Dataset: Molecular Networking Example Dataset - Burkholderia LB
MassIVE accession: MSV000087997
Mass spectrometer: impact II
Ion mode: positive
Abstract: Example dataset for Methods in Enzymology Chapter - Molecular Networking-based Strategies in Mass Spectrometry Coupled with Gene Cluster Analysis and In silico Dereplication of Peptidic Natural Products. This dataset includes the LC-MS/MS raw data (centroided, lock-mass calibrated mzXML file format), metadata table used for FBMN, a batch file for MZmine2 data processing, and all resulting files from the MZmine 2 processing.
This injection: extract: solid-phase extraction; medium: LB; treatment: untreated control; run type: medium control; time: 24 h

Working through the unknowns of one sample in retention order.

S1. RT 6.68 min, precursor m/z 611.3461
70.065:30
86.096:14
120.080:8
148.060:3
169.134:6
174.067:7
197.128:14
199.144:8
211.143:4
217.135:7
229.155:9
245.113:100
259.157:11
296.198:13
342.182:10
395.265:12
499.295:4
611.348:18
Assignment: Tentative formulas, best first: C38H47N2O5+ 0.24. Small ions: 120.080 C8H10N+, 86.096 C5H12N+, 70.065 C4H8N+. Commonly read as 70.065 (proline immonium), though other structures fit.

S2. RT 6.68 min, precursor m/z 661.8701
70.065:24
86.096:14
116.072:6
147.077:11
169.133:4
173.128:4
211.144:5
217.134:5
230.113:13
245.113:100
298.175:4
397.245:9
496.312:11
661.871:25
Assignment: Small ions: 86.096 C5H12N+, 70.065 C4H8N+. Commonly read as 70.065 (proline immonium), though other structures fit.

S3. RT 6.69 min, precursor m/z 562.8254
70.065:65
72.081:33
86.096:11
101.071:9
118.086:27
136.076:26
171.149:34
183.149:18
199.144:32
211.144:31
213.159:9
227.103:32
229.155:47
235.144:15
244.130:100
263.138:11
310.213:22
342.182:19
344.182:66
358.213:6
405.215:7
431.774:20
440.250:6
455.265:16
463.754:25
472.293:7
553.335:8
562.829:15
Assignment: Small ions: 171.149 C9H19N2O+, 136.076 C8H10NO+, 118.086 C5H12NO2+, 86.096 C5H12N+, 72.081 C4H10N+, 70.065 C4H8N+. Commonly read as 136.076 (tyrosine immonium), 70.065 (proline immonium), though other structures fit.

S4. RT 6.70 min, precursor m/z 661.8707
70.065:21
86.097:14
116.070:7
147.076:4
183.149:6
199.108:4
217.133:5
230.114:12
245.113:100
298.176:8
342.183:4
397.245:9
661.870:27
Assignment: Small ions: 116.070 C5H10NO2+, 86.097 C5H12N+, 70.065 C4H8N+. Commonly read as 70.065 (proline immonium), though other structures fit.

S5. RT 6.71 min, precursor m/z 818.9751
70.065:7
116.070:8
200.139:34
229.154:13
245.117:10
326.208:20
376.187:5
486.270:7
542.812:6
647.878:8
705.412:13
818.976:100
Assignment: Small ions: 116.070 C5H10NO2+, 70.065 C4H8N+. Commonly read as 70.065 (proline immonium), though other structures fit.

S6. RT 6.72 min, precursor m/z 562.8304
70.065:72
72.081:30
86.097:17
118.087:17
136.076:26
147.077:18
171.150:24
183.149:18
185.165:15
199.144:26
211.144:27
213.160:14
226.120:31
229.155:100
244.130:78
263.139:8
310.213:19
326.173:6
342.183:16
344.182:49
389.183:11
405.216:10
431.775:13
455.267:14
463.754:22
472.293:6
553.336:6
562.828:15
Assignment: Small ions: 171.150 C9H19N2O+, 86.097 C5H12N+, 72.081 C4H10N+, 70.065 C4H8N+. Commonly read as 86.097 (leucine or isoleucine immonium), 70.065 (proline immonium), though other structures fit.

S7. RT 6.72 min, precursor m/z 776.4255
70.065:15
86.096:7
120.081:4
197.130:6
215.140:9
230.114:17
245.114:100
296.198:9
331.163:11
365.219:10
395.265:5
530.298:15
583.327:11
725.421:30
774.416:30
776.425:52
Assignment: Small ions: 86.096 C5H12N+, 70.065 C4H8N+. Commonly read as 70.065 (proline immonium), though other structures fit.

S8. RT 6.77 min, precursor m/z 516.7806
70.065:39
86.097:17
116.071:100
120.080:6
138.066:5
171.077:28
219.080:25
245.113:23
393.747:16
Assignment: Small ions: 171.077 C7H11N2O3+, 120.080 C8H10N+, 116.071 C5H10NO2+, 86.097 C5H12N+, 70.065 C4H8N+. Commonly read as 86.097 (leucine or isoleucine immonium), 70.065 (proline immonium), though other structures fit.
